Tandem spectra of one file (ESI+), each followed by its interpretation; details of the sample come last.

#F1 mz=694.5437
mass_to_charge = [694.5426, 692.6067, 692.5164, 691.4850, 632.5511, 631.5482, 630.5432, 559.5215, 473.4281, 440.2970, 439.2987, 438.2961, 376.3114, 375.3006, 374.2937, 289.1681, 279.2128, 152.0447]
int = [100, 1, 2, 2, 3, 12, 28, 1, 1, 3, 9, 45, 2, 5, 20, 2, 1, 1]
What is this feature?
Reads as inorganic or metal-containing ion. A better scan would help confirm this. Estimated probability 0.78. Retention 10.8 min.

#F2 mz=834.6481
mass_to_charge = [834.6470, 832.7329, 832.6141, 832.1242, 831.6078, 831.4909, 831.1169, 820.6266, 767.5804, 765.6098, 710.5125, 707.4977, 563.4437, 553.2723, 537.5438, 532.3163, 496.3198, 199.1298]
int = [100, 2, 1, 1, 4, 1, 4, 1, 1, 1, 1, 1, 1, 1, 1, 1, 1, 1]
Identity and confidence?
Ion formula probably C47H89NNaO9+. Another ion of the same compound would help confirm this. Retention 11.2 min.

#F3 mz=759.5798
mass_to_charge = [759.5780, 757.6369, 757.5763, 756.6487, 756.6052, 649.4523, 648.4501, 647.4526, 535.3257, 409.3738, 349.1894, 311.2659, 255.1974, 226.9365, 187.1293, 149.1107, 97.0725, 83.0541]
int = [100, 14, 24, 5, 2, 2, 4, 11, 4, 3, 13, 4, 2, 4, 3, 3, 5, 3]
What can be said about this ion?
Unknown. Retention 12.0 min.

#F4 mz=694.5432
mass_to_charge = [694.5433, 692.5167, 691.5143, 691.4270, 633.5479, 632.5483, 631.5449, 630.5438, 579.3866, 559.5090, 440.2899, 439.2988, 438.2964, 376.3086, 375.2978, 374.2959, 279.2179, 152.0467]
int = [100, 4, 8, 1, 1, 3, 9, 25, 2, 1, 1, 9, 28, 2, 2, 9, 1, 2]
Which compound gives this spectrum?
Reads as inorganic or metal-containing ion. A better scan would help confirm this. Estimated probability 0.76. Retention 10.7 min.

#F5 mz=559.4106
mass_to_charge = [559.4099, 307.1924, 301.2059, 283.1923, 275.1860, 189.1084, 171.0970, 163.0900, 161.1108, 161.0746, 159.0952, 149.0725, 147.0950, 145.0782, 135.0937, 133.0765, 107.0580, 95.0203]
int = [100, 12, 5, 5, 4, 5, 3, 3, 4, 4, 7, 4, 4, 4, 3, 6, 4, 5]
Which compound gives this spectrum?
Low-mass fragments fit 133.0765 C8H9N2+. Retention 10.2 min.

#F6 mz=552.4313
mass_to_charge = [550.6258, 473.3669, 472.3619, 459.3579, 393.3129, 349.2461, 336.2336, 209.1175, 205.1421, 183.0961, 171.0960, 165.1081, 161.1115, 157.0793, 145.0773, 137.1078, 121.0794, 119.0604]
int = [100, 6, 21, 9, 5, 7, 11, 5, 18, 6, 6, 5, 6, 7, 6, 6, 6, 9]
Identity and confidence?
Low-mass fragments fit 137.1078 C8H13N2+, 119.0604 C7H7N2+. Retention 11.3 min.

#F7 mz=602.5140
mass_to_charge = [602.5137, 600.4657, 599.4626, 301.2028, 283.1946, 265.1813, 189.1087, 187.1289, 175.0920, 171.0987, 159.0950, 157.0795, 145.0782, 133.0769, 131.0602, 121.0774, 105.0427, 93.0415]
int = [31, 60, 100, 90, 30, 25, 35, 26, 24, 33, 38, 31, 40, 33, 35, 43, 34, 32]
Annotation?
Low-mass fragments fit 131.0602 C8H7N2+. Retention 10.3 min.

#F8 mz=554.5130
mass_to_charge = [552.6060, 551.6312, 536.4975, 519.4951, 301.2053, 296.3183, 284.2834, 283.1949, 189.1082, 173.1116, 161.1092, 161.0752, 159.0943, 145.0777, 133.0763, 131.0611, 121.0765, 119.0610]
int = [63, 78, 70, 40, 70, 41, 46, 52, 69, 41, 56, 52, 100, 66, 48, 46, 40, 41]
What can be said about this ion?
Low-mass fragments fit 133.0763 C8H9N2+, 121.0765 C7H9N2+. Retention 10.2 min.

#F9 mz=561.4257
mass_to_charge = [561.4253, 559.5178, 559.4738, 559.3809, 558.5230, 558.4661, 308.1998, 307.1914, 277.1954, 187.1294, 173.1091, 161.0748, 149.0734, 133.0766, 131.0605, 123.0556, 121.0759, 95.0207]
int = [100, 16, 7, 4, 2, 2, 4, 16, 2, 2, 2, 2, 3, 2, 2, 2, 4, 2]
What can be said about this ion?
Low-mass fragments fit 133.0766 C8H9N2+, 131.0605 C8H7N2+, 123.0556 C6H7N2O+, 121.0759 C7H9N2+. Retention 10.7 min.

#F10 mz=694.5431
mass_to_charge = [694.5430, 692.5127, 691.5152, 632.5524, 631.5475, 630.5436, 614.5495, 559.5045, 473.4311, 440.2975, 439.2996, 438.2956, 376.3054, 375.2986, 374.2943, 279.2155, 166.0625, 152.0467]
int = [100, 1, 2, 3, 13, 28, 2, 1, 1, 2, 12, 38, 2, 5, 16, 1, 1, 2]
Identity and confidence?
Reads as inorganic or metal-containing ion. A better scan would help confirm this. Estimated probability 0.75. Retention 10.7 min.

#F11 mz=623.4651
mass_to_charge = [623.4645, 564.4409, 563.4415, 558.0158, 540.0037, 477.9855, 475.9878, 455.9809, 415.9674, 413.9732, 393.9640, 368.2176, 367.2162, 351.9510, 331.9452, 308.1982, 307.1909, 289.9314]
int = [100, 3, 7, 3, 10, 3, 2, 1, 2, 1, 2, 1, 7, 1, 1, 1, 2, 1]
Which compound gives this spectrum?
Precursor loses C2H4O2 to 563.4415. Retention 10.7 min.

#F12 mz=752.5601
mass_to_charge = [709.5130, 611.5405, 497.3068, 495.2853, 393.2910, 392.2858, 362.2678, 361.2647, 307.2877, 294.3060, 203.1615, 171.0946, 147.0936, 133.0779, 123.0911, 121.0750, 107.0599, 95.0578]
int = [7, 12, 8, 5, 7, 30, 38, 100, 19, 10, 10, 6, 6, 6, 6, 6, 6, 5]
label = ["", "C41H71O3+", "", "C27H44O6P+", "", "", "", "", "", "", "", "", "", "", "", "", "", ""]
Best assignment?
Tentatively the lipid PE O-38:5 (C43H78NO7P, [M+H]+). A better scan would help confirm this. Estimated probability 0.54. Retention 10.3 min.

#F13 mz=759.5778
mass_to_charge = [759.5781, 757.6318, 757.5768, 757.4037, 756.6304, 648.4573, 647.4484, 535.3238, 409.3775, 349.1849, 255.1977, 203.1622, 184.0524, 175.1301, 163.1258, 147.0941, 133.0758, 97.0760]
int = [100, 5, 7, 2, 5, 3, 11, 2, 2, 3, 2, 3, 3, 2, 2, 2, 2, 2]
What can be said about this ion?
Low-mass fragments fit 133.0758 C8H9N2+, 97.0760 C5H9N2+. Retention 12.0 min.

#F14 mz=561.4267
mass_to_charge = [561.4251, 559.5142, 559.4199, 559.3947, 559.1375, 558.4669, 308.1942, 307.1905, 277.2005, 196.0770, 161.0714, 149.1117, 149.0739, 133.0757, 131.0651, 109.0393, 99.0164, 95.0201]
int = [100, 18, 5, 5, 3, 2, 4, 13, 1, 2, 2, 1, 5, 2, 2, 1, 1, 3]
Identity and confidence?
Low-mass fragments fit 133.0757 C8H9N2+, 109.0393 C5H5N2O+. Retention 10.6 min.

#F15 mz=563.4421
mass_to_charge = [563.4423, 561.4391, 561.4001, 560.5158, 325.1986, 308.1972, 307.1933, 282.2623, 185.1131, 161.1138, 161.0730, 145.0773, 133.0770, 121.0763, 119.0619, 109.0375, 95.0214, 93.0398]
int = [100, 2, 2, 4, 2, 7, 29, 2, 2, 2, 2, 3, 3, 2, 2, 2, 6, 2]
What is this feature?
Low-mass fragments fit 121.0763 C7H9N2+. Retention 11.0 min.

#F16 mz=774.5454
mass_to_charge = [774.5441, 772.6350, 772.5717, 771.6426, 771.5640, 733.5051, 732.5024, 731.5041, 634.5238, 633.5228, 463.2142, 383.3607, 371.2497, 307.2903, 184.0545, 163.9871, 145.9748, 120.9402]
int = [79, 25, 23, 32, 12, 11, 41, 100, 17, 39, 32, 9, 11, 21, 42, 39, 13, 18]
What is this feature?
Ion formula probably C43H78NNaO7P+. Another ion of the same compound would help confirm this. Retention 10.4 min.

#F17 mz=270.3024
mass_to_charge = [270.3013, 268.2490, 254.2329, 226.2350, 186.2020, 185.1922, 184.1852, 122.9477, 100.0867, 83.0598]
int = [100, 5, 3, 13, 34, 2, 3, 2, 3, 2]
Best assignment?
Unassigned. Retention 11.3 min.

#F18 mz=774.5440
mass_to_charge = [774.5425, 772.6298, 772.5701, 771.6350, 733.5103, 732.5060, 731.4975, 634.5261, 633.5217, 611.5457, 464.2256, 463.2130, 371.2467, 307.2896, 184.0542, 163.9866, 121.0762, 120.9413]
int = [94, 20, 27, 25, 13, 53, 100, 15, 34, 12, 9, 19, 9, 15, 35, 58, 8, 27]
label = ["C43H78NNaO7P+ (precursor)", "", "", "", "", "C41H74NaO7P+•", "C41H73NaO7P+ loss of C2H5N", "", "C41H70NaO3+", "", "", "", "", "", "", "", "", ""]
What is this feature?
Tentatively the lipid PE O-38:5 (C43H78NO7P, [M+Na]+). Another ion of the same compound would help confirm this. Estimated probability 0.50. Retention 10.4 min.

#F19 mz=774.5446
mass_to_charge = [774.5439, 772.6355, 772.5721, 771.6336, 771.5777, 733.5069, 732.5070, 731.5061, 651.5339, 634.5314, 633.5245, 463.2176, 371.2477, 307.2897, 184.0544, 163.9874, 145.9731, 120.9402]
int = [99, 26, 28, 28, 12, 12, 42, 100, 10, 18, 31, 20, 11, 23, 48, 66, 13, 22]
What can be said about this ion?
Ion formula probably C43H78NNaO7P+. Another ion of the same compound would help confirm this. Retention 10.4 min.

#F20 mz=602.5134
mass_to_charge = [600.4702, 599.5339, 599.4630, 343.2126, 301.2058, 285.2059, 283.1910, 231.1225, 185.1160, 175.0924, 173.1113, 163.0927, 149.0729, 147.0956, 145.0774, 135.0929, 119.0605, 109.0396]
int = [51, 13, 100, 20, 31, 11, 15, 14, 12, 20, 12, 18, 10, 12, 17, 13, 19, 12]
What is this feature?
Low-mass fragments fit 119.0605 C7H7N2+, 109.0396 C5H5N2O+. Retention 10.2 min.

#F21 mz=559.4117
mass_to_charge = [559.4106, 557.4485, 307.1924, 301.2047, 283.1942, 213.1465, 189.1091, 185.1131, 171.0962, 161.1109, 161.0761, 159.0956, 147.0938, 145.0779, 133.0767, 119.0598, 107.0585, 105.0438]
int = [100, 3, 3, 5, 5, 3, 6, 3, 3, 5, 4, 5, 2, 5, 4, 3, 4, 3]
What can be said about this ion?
Low-mass fragments fit 119.0598 C7H7N2+. Retention 10.2 min.

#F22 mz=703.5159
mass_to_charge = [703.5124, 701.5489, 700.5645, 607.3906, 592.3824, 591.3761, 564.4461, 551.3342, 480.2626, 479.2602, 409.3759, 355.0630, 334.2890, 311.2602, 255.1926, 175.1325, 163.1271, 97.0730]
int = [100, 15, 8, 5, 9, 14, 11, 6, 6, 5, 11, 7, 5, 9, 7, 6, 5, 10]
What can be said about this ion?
No annotation. Retention 10.9 min.

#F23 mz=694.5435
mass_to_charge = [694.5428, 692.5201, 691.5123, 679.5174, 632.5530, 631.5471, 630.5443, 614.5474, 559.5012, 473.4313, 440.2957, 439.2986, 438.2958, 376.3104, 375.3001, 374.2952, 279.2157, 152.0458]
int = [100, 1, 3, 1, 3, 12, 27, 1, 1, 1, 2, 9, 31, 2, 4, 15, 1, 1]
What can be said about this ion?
Reads as inorganic or metal-containing ion. A better scan would help confirm this. Estimated probability 0.76. Retention 10.7 min.

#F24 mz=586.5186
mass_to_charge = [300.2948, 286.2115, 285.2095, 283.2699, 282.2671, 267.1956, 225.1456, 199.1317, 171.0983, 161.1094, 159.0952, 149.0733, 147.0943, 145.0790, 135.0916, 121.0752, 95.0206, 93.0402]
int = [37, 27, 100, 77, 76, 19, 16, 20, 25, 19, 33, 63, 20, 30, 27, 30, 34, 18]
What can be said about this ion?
Low-mass fragments fit 135.0916 C8H11N2+. Retention 11.1 min.

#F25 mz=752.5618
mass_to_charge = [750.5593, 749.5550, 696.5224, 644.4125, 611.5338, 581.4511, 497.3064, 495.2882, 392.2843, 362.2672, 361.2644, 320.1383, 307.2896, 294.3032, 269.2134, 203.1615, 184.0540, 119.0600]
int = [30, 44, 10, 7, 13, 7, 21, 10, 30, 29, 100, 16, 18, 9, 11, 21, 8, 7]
label = ["", "", "", "", "", "", "", "C27H44O6P+", "", "", "", "", "", "", "C19H27N+•", "", "", ""]
Identity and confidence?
Tentatively the lipid PE O-38:5 (C43H78NO7P, [M+H]+). A better scan would help confirm this. Estimated probability 0.53. Retention 10.3 min.

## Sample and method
Source: Sarcophyton glaucum
Mass spectrometer: maXis
Study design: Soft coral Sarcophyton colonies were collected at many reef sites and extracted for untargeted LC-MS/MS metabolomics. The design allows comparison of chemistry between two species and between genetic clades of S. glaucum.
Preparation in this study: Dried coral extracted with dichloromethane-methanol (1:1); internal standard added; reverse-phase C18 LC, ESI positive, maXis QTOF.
Sample metadata: extract: dichloromethane-methanol (1:1); latitude and longitude as deposited: 7.08 N, 134.26 E; material: soft coral tissue, dried; genotype: clade F; method: C18 reverse phase, ESI positive, maXis
Data set: Sarcophyton coral samples from Palau
MassIVE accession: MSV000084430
